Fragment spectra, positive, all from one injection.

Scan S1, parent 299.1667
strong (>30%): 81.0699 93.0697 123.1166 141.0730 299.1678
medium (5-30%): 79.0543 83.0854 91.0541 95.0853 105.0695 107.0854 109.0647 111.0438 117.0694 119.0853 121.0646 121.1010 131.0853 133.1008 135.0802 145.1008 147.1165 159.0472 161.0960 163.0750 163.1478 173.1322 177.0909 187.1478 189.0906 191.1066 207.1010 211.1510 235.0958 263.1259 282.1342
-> Small ions: 163.1478 C12H19+, 147.1165 C11H15+, 135.0802 C9H11O+, 123.1166 C9H15+, 121.1010 C9H13+, 121.0646 C8H9O+, 119.0853 C9H11+, 111.0438 C6H7O2+, 109.0647 C7H9O+, 107.0854 C8H11+, 105.0695 C8H9+, 95.0853 C7H11+, 93.0697 C7H9+, 91.0541 C7H7+, 83.0854 C6H11+, 81.0699 C6H9+, 79.0543 C6H7+. Eluted at 4.3 min.

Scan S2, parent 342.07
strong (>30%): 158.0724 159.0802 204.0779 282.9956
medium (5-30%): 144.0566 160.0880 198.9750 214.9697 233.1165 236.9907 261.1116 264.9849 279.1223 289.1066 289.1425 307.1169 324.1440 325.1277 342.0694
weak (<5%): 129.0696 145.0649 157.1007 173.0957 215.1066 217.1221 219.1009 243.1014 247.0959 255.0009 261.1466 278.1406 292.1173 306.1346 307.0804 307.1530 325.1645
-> Not annotated. Eluted at 4.4 min.

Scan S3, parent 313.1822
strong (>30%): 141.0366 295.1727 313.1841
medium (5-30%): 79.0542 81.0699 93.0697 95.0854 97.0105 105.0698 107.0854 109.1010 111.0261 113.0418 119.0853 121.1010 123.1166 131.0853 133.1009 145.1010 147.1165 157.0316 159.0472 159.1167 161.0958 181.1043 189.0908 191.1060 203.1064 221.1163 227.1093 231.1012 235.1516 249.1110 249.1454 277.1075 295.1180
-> Small ions: 147.1165 C11H15+, 123.1166 C9H15+, 121.1010 C9H13+, 119.0853 C9H11+, 109.1010 C8H13+, 107.0854 C8H11+, 105.0698 C8H9+, 95.0854 C7H11+, 93.0697 C7H9+, 81.0699 C6H9+, 79.0542 C6H7+. Eluted at 4.4 min.

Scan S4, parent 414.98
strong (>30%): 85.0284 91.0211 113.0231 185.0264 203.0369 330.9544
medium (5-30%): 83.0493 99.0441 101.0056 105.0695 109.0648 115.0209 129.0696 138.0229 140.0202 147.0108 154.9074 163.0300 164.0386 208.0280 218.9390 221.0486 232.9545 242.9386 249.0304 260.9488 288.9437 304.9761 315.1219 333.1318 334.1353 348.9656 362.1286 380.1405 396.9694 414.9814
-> Small ions: 129.0696 C10H9+, 113.0231 C5H5O3+, 109.0648 C7H9O+, 105.0695 C8H9+, 99.0441 C5H7O2+, 85.0284 C4H5O2+, 83.0493 C5H7O+. Eluted at 4.5 min.

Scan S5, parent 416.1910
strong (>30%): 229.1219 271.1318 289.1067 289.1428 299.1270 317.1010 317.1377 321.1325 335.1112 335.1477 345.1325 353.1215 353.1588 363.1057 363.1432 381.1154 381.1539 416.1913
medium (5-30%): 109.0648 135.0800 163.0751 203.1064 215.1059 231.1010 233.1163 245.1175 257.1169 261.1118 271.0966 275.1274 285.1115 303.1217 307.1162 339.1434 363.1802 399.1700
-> Small ions: 135.0800 C9H11O+, 109.0648 C7H9O+. Eluted at 4.5 min.

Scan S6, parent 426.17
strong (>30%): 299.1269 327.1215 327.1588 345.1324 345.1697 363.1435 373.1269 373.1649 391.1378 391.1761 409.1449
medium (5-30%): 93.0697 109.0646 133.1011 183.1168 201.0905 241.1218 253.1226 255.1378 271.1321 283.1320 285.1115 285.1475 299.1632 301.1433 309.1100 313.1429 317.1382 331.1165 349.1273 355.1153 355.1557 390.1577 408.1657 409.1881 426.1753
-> Small ions: 109.0646 C7H9O+, 93.0697 C7H9+. Eluted at 4.6 min.

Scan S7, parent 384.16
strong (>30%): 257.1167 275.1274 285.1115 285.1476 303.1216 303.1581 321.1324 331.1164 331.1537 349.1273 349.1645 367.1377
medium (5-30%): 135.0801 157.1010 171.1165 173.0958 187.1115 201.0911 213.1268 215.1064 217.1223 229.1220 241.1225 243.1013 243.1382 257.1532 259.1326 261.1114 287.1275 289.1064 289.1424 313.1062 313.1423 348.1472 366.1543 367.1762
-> Likely calcium adduct ion: CaC13H32N2O6S+. Estimated probability 0.72. Eluted at 4.6 min.

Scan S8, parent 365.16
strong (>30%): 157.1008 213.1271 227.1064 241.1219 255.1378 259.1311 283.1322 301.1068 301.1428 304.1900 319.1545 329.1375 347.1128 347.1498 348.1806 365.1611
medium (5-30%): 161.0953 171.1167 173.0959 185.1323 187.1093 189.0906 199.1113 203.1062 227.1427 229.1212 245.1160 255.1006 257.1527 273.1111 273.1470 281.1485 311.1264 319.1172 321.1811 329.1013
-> Small ions: 171.1167 C13H15+, 157.1008 C12H13+. Eluted at 4.7 min.

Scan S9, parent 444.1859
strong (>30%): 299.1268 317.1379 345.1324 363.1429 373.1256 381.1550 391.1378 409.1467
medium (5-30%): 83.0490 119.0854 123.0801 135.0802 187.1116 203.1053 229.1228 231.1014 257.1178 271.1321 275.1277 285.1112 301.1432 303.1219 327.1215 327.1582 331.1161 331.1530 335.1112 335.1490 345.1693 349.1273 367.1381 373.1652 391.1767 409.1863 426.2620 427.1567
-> Small ions: 135.0802 C9H11O+, 123.0801 C8H11O+, 119.0854 C9H11+, 83.0490 C5H7O+. Eluted at 4.7 min.

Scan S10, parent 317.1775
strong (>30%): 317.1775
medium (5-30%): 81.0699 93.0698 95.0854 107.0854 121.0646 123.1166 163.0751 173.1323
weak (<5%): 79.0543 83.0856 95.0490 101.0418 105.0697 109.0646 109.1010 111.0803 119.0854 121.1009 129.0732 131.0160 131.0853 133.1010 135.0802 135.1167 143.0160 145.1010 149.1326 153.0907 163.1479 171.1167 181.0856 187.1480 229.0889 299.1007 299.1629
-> Small ions: 173.1323 C13H17+, 171.1167 C13H15+, 163.1479 C12H19+, 149.1326 C11H17+, 135.1167 C10H15+, 131.0853 C10H11+, 123.1166 C9H15+, 121.1009 C9H13+, 119.0854 C9H11+, 111.0803 C7H11O+, 109.1010 C8H13+, 109.0646 C7H9O+, 107.0854 C8H11+, 105.0697 C8H9+, 95.0854 C7H11+, 95.0490 C6H7O+, 93.0698 C7H9+, 83.0856 C6H11+, 81.0699 C6H9+, 79.0543 C6H7+. Eluted at 4.9 min.

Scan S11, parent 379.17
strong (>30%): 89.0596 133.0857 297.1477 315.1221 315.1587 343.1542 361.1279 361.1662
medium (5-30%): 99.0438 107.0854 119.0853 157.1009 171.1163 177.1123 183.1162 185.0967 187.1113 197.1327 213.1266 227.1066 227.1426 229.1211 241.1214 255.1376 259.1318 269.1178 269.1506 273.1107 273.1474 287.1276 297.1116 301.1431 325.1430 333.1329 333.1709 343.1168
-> Small ions: 171.1163 C13H15+, 157.1009 C12H13+, 119.0853 C9H11+, 107.0854 C8H11+, 99.0438 C5H7O2+, 89.0596 C4H9O2+. Commonly read as 89.0596 (polyethylene glycol unit), though other structures fit. Eluted at 5.0 min.

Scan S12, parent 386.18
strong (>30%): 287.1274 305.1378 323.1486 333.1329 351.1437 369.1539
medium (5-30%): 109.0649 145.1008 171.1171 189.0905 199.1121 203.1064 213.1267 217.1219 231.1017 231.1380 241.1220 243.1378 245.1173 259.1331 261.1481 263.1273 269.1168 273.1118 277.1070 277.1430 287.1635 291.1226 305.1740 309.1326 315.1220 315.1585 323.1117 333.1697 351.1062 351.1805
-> Small ions: 171.1171 C13H15+, 109.0649 C7H9O+. Eluted at 5.0 min.

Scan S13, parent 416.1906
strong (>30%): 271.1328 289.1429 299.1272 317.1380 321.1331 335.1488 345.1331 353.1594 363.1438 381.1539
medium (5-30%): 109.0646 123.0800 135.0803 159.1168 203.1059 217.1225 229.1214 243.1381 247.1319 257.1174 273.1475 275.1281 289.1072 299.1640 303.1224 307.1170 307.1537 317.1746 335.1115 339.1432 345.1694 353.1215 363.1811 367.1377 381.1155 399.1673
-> Small ions: 159.1168 C12H15+, 135.0803 C9H11O+, 123.0800 C8H11O+, 109.0646 C7H9O+. Eluted at 5.0 min.

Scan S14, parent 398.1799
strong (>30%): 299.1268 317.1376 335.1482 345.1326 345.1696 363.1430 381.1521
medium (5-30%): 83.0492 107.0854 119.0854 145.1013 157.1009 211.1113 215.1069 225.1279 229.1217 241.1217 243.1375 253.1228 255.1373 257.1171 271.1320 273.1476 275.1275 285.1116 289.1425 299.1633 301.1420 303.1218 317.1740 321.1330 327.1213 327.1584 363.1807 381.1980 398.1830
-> Small ions: 157.1009 C12H13+, 119.0854 C9H11+, 107.0854 C8H11+, 83.0492 C5H7O+. Eluted at 5.1 min.

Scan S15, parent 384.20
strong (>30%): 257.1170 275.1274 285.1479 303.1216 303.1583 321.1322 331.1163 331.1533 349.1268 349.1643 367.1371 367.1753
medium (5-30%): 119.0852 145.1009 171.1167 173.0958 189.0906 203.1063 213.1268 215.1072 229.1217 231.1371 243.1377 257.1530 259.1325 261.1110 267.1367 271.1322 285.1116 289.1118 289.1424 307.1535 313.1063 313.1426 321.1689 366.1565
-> Small ions: 171.1167 C13H15+, 119.0852 C9H11+. Eluted at 5.1 min.
